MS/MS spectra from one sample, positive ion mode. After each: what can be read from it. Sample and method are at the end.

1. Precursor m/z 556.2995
- mid: 326.1713 [C15H24N3O5+]	227.1029 [C10H15N2O4+]	214.1272	209.0927 [C10H13N2O3+]	187.1085 [C8H15N2O3+]	167.1432 [C11H19O+]	151.1121 [C10H15O+]	147.0765 [C5H11N2O3+]	130.0503 [C5H8NO3+]	114.0917 [C6H12NO+]	84.0810 [C5H10N+]	84.0446 [C4H6NO+]	74.0604 [C3H8NO+]
- high: 209.1538 [C13H21O2+]	159.1131 [C7H15N2O2+]	129.1026 [C6H13N2O+]	116.0708 [C5H10NO2+]	86.0966 [C5H12N+]	72.0811 [C4H10N+]
- top: 213.1237 [C10H17N2O3+]	70.0655 [C4H8N+]
ID: C25H42N5O9+; most likely C25H41N5O9 as [M+H]+. No structure assigned. A better scan would help confirm this. Estimated probability 0.90. Retention 134 s.
Candidates for C25H41N5O9 [M+H]+, with the chance of each: CC(=O)NC(C(=O)NC(C(=O)NC(C(=O)N1CCCC1C(=O)N1CCCC1C(=O)O)C(C)C)C(C)O)C(C)O (in silico), p=16%; other, p=84%

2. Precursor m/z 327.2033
- mid: 307.0912	292.6997	168.1139 [C8H14N3O+ (loss of C7H13NO3)]	130.0868 [C6H12NO2+ (loss of C9H15N3O2)]	98.9576	89.0599	86.0967 [C5H12N+]	84.0811 [C5H10N+]	72.0812 [C4H10N+]	65.9661
- high: 166.0980 [C8H12N3O+ (loss of C7H15NO3)]	116.0708 [C5H10NO2+]	114.0667 [C4H8N3O+]	70.0655 [C4H8N+]
- top: 327.2030 [C15H27N4O4+ precursor]	229.1297 [C9H17N4O3+ (loss of C6H10O)]	136.0762 [C8H10NO+ (loss of C7H17N3O3)]
ID: C15H27N4O4+; most likely C15H26N4O4 as [M+H]+. No structure assigned. Class: Carboxylic acids and derivatives. Estimated probability 0.86. Retention 143 s.

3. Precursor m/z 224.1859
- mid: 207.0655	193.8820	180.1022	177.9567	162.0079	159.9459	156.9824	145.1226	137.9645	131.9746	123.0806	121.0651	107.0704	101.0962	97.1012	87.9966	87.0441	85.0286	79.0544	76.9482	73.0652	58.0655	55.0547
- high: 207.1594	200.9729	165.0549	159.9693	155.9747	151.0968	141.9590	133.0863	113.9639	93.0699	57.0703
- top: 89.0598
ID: C10H22O4, seen as [M+NH4]+; assigned to Triethylene glycol monobutyl ether, CCCCOCCOCCOCCO. Retention 181 s.

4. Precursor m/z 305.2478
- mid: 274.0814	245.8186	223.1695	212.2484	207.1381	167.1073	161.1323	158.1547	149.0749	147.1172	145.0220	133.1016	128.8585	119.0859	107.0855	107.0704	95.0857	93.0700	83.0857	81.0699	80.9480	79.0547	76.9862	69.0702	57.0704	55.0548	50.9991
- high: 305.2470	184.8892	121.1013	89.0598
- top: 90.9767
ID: Composition C20H33O2+; not identified further. Retention 401 s.

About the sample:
Sample origin: Mus musculus
Mass spectrometer: Q Exactive
Preparation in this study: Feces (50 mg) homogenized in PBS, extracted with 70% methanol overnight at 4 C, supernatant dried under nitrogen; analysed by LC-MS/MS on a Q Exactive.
This injection: treatment: mono-colonized with Clostridium sordelli; material: feces
Dataset: Mono-Colonized GF Reporter Mice
Accession: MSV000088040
